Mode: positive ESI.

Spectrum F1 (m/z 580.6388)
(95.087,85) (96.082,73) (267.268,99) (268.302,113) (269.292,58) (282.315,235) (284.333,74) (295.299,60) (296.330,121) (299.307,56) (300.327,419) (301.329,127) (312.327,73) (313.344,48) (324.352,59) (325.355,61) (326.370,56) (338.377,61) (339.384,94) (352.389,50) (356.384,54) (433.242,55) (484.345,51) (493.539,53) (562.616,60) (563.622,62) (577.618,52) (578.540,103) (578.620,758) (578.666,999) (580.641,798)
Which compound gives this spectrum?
Tentative composition C39H82NO+. It comes off at 11.1 min.

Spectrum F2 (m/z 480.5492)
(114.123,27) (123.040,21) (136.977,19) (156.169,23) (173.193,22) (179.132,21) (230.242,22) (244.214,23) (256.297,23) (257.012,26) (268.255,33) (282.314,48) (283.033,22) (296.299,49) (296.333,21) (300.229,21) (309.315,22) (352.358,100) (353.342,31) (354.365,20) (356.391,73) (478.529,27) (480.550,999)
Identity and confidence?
Tentative composition C33H70N+. It comes off at 11.2 min.

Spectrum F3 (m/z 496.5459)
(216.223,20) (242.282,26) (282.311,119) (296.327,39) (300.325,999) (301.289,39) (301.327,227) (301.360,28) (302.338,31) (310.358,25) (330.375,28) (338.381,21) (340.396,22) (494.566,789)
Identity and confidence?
Tentative composition C33H70NO+. This scan alone may not settle the call. It comes off at 11.2 min.

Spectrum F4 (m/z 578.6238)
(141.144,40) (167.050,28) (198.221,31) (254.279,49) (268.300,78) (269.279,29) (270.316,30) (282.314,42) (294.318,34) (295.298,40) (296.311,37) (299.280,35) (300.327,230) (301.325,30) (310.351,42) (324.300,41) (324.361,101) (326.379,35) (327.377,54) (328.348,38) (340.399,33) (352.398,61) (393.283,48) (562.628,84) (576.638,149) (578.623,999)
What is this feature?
Tentative composition C39H80NO+. This scan alone may not settle the call. It comes off at 11.3 min.

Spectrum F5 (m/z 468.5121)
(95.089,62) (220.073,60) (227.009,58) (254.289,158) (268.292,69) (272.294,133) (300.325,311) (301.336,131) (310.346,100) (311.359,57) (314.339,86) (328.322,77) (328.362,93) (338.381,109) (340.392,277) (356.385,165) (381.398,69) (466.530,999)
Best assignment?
Tentative composition C31H66NO+. This scan alone may not settle the call. It comes off at 11.4 min.

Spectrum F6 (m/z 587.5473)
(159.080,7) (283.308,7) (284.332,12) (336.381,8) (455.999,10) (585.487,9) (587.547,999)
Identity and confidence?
Ion formula C36H72N2NaO2+; adduct and structure open. Another ion of the same compound would help confirm this. It comes off at 11.4 min.

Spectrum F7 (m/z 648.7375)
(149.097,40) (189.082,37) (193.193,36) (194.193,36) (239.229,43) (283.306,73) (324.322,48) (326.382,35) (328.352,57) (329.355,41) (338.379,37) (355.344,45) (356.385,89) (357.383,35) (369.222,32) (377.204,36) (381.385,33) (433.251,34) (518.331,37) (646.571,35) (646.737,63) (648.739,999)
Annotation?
Tentative composition C45H94N+. This scan alone may not settle the call. It comes off at 11.5 min.

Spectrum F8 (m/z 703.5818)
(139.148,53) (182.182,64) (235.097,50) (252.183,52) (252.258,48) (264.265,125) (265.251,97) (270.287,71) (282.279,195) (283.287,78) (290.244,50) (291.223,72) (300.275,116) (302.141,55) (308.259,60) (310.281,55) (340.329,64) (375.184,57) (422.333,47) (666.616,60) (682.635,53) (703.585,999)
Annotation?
Probably HexCer 33:1;O2, C39H75NO8, as [M+NH4]+. It comes off at 11.5 min.

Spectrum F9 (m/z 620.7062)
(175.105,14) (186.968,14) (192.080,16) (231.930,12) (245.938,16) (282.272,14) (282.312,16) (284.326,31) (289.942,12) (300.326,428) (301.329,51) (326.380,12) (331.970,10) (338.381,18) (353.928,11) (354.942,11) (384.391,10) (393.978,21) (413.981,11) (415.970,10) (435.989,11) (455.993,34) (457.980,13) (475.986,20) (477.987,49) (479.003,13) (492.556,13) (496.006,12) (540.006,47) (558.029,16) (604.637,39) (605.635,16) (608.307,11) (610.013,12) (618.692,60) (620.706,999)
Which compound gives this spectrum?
Reads as inorganic or metal-containing ion. This scan alone may not settle the call. Confidence 0.78. It comes off at 11.5 min.

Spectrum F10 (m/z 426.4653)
(100.110,28) (114.127,21) (156.176,25) (170.191,35) (184.204,46) (198.218,56) (212.236,41)(C14H30N+) (226.253,34) (240.262,25) (254.279,27) (268.302,36) (282.312,80) (300.324,479)(C19H42NO+) (301.327,120) (302.329,23) (310.342,27) (324.360,51)(C22H46N+) (338.375,999)(C23H48N+ loss of C5H12O) (339.379,249) (340.392,85)(C23H50N+ loss of C5H10O) (341.395,24) (356.386,689)(C23H50NO+ loss of C5H10) (357.390,155) (382.446,43) (424.486,402) (426.464,265)(precursor)
What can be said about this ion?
Tentative composition C28H60NO+. This scan alone may not settle the call. Confidence 0.79. It comes off at 11.6 min.

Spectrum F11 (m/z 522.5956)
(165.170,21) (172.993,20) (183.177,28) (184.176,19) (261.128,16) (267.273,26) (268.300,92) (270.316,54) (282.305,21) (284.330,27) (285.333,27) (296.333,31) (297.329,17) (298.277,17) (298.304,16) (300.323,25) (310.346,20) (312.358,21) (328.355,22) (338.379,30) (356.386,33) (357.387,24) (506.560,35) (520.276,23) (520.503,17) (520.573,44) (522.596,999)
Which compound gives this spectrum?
Tentative composition C36H76N+. It comes off at 11.6 min.

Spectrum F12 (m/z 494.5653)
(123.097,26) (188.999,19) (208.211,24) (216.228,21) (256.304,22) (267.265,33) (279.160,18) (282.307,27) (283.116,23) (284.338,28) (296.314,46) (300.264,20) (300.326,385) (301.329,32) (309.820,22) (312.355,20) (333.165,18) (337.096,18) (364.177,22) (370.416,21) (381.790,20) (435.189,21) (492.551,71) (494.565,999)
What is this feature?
Tentative composition C34H72N+. This scan alone may not settle the call. It comes off at 11.7 min.

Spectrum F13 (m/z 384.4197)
(125.127,60) (170.191,76) (184.204,114) (188.203,102) (199.221,67) (205.076,60) (207.100,48) (226.257,68) (240.270,136) (241.270,51) (254.284,999)(C17H36N+) (255.281,92) (256.298,356)(C17H38N+) (257.270,48) (257.305,122) (267.195,61) (272.295,634)(C17H38NO+) (273.297,189) (282.317,113) (283.318,49) (300.324,147)(C19H42NO+ loss of C6H12) (301.337,46) (338.377,146)(C23H48N+ loss of C2H6O) (382.310,47) (382.428,72) (384.420,58)(precursor)
What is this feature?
Tentative composition C25H54NO+. Confidence 0.57. It comes off at 11.8 min.

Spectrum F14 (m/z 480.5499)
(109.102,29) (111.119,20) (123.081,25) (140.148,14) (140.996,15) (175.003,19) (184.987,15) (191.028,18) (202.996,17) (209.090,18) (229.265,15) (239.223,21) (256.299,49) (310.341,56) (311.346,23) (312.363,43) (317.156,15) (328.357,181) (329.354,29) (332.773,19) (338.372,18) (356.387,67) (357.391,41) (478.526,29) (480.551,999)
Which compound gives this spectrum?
Tentative composition C33H70N+. This scan alone may not settle the call. It comes off at 11.8 min.

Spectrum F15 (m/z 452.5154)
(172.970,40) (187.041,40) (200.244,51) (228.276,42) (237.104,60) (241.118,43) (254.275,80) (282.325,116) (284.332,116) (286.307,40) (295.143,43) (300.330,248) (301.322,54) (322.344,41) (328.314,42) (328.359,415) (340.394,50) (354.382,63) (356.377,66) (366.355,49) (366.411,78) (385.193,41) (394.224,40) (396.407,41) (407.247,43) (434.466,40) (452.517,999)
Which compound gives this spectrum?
Tentative composition C31H66N+. This scan alone may not settle the call. It comes off at 11.8 min.

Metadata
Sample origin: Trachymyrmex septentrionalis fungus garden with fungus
Mass spectrometer: maXis
Study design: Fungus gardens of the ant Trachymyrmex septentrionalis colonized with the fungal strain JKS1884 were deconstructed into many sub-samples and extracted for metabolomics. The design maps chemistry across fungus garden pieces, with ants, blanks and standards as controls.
Material: fungus garden
Strain: JKS1884
Extract: dichloromethane-methanol 2:1
Method: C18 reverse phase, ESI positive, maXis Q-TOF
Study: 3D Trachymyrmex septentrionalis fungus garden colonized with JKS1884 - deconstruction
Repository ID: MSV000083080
